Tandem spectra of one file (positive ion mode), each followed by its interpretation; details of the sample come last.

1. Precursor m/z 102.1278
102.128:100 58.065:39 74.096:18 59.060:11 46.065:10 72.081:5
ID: [M+H]+ of C6H15N, probably Triethylamine, CCN(CC)CC. Observed at 917 s.
Candidates for C6H15N [M+H]+, with the chance of each: Triethylamine, CCN(CC)CC 0.82; not listed 0.18
Peaks: 46.065 C2H8N+ loss of C4H8; 58.065 C3H8N+ loss of C3H8; 72.081 C4H10N+ loss of C2H6; 74.096 C4H12N+ loss of C2H4; 102.128 C6H16N+ (precursor)

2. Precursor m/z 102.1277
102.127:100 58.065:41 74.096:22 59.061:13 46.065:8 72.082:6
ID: [M+H]+ of C6H15N, probably Triethylamine, CCN(CC)CC. Observed at 918 s.
Candidates for C6H15N [M+H]+, with the chance of each: Triethylamine, CCN(CC)CC 0.82; not listed 0.18
Peaks: 46.065 C2H8N+ loss of C4H8; 58.065 C3H8N+ loss of C3H8; 72.082 C4H10N+ loss of C2H6; 74.096 C4H12N+ loss of C2H4; 102.127 C6H16N+ (precursor)

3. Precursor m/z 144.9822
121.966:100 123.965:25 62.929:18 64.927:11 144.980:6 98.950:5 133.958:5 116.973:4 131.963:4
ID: Likely inorganic or metal-containing ion. Observed at 919 s.

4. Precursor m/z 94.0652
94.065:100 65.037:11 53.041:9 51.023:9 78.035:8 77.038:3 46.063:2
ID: Ion formula C6H8N+; adduct and structure open. A better scan would help confirm this. Observed at 919 s.

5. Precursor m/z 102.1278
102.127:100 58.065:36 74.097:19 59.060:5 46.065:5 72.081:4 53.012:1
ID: [M+H]+ of C6H15N, probably Triethylamine, CCN(CC)CC. Observed at 919 s.
Candidates for C6H15N [M+H]+, with the chance of each: Triethylamine, CCN(CC)CC 0.82; not listed 0.18
Peaks: 46.065 C2H8N+ loss of C4H8; 58.065 C3H8N+ loss of C3H8; 72.081 C4H10N+ loss of C2H6; 74.097 C4H12N+ loss of C2H4; 102.127 C6H16N+ (precursor)

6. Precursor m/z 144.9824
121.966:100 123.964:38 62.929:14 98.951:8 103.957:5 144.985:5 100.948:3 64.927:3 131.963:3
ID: Likely inorganic or metal-containing ion. Observed at 920 s.

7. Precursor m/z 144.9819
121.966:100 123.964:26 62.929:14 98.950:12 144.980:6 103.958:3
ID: Likely inorganic or metal-containing ion. Observed at 921 s.

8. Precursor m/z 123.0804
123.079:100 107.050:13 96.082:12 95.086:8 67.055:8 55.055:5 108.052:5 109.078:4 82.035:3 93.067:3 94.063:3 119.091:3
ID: Best ion formula, uncertain: C8H11O+. Observed at 921 s.
Candidates for C8H10O [M+H]+, with the chance of each: 3-methylhepta-1,4-dien-6-yn-1-ol, C#CC=CC(C)C=CO 0.14; tetracyclo[5.1.0.01,3.04,6]octan-5-ol, OC1C2C1C1CC13CC23 0.07; 7-methylbicyclo[3.2.0]hept-3-en-6-one, CC1C(=O)C2C=CCC12 0.06; 5,7-dimethyl-6-oxabicyclo[3.1.1]hepta-1(7),2-diene, CC1=C2C=CCC1(C)O2 0.05; not listed 0.68
Peaks: 55.055 C4H7+ loss of C4H4O; 67.055 C5H7+ loss of C3H4O; 95.086 C7H11+ loss of CO; 107.050 C7H7O+ loss of CH4; 123.079 C8H11O+ (precursor)

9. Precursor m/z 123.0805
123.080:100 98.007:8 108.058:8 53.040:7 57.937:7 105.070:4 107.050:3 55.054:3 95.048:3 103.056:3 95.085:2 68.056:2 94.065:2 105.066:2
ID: Ion C8H11O+, likely [M+H]+ of C8H10O; structure open. Observed at 922 s.

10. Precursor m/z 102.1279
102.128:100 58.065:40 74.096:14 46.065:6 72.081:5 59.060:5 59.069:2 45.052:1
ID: [M+H]+ of C6H15N, probably Triethylamine, CCN(CC)CC. Observed at 922 s.
Candidates for C6H15N [M+H]+, with the chance of each: Triethylamine, CCN(CC)CC 0.82; not listed 0.18
Peaks: 46.065 C2H8N+ loss of C4H8; 58.065 C3H8N+ loss of C3H8; 72.081 C4H10N+ loss of C2H6; 74.096 C4H12N+ loss of C2H4; 102.128 C6H16N+ (precursor)

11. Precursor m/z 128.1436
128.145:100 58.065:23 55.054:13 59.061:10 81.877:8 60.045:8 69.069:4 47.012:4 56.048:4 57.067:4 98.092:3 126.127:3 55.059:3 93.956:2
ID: Ion C8H18N+, likely [M+H]+ of C8H17N; structure open. Observed at 923 s.

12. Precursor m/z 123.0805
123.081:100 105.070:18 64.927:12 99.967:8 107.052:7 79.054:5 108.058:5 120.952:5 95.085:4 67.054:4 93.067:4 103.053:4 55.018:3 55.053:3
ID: Ion formula C8H11O+; adduct and structure open. Observed at 923 s.

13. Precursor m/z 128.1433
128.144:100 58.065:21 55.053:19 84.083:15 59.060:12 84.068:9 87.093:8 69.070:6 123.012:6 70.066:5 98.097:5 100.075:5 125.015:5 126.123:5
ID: Ion formula C8H18N+; adduct and structure open. A better scan would help confirm this. Observed at 924 s.

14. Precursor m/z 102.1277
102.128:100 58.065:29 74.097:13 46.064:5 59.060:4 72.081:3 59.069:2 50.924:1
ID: [M+H]+ of C6H15N, probably Triethylamine, CCN(CC)CC. Observed at 924 s.
Candidates for C6H15N [M+H]+, with the chance of each: Triethylamine, CCN(CC)CC 0.82; not listed 0.18
Peaks: 58.065 C3H8N+ loss of C3H8; 72.081 C4H10N+ loss of C2H6; 74.097 C4H12N+ loss of C2H4; 102.128 C6H16N+ (precursor)

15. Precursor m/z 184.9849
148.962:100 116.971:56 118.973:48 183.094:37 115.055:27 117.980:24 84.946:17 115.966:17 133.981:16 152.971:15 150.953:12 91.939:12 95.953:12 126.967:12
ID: Likely inorganic or metal-containing ion. Observed at 925 s.

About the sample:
Organism: Dictyotales
MS platform: UHPLC-ESI-MS qTof
Preparation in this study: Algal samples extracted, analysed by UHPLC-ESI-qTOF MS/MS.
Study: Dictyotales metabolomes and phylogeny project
